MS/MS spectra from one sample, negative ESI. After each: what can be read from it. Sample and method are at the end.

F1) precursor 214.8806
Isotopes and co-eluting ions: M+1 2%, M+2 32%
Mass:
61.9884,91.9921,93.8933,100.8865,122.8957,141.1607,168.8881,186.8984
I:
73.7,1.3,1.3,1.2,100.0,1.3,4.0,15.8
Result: Likely inorganic or metal-containing ion. tR 1176 s. Energy setting: 53.

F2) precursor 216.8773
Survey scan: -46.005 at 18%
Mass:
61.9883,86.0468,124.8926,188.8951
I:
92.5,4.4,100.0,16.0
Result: Likely inorganic or metal-containing ion. tR 1154 s. Energy setting: 53.

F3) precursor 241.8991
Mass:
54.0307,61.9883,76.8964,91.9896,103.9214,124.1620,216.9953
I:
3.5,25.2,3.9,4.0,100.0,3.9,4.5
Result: Likely inorganic or metal-containing ion. This scan alone may not settle the call. tR 1150 s. Energy setting: 53.

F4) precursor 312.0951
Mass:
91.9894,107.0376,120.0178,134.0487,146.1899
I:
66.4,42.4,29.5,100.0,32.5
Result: Tentative composition C11H14N5O6-. tR 1161 s. Energy setting: 53.
Peaks: 134.0487 C7H6N2O-•; 107.0376 C6H5NO-•
Ranked candidates for C10H13N5O4 [M+HCOO]-: 0.30 Adenosine, Nc1ncnc2c1ncn2C1OC(CO)C(O)C1O; 0.70 other

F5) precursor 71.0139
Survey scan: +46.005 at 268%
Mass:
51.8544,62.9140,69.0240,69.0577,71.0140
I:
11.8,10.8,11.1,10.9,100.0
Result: The ion is C3H3O2-. tR 1173 s. Energy setting: 53.

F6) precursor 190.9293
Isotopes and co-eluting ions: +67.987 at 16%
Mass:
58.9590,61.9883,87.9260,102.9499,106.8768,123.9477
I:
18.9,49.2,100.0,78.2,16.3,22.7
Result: Likely inorganic or metal-containing ion. tR 1173 s. Energy setting: 53.

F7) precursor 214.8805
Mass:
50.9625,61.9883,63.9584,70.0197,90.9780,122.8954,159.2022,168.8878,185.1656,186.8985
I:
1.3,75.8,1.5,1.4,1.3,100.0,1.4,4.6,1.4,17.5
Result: Likely inorganic or metal-containing ion. tR 1153 s. Energy setting: 53.

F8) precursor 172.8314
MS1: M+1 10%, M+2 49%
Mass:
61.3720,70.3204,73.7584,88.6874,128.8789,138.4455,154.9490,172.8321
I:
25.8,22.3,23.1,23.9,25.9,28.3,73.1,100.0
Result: Likely inorganic or metal-containing ion. This scan alone may not settle the call. tR 1157 s. Energy setting: 53.

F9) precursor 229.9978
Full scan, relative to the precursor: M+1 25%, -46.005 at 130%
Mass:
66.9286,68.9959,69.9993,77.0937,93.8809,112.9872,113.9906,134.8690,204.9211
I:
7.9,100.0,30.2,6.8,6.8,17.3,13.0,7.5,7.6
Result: Tentative composition C4H3F6O4-. What was isolated is the M+1 isotope of that ion. tR 1163 s. Energy setting: 53.

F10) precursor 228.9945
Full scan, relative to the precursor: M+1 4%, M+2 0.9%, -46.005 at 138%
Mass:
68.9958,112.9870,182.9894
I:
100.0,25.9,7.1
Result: Tentative composition C4H3F6O4-. tR 1172 s. Energy setting: 53.
Peaks: 182.9894 C3HF6O2- (loss of CH2O2); 68.9958 CF3-

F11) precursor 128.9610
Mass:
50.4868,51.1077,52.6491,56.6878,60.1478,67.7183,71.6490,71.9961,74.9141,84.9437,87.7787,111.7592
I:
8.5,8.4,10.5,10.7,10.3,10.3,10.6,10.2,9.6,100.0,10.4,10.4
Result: Likely inorganic or metal-containing ion. This scan alone may not settle the call. The spectrum may be mixed. tR 1166 s. Energy setting: 53.

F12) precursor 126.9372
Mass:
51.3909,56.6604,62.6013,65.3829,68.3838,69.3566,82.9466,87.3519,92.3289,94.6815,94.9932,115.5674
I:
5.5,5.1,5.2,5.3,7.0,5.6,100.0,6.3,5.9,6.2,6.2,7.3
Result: Likely inorganic or metal-containing ion. This scan alone may not settle the call. tR 1156 s. Energy setting: 53.

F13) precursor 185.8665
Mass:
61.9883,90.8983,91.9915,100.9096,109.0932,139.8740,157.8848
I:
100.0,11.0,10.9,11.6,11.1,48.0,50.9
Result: Likely inorganic or metal-containing ion. This scan alone may not settle the call. tR 1170 s. Energy setting: 53.

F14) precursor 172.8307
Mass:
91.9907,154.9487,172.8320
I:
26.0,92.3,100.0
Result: Likely inorganic or metal-containing ion. This scan alone may not settle the call. tR 1160 s. Energy setting: 53.

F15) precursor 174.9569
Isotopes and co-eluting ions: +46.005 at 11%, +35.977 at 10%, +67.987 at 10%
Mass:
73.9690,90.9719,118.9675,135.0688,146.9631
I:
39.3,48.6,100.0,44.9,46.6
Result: Likely inorganic or metal-containing ion. tR 1160 s. Energy setting: 53.

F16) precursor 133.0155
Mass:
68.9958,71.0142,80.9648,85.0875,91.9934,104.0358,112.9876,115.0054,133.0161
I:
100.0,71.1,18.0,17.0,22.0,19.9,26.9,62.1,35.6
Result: Losses from the precursor: H2O to 115.0054. Low-mass fragments fit 71.0142 C3H3O2-. No formula scored well. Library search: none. The spectrum may be mixed. tR 1157 s. Energy setting: 53.

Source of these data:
Source: Mus musculus
Acquired on: Thermo Q Exactive Orbitrap
Study design: Tests whether hypothalamic signalling changes the gut environment. Male mice received intracerebroventricular leptin or saline, and duodenal content was profiled by metabolomics four hours later.
Sample: treatment: vehicle (saline); time: 4 h after injection; material: duodenum intestinal content; sample source: Intestinal content; treatment group: Vehicle
Data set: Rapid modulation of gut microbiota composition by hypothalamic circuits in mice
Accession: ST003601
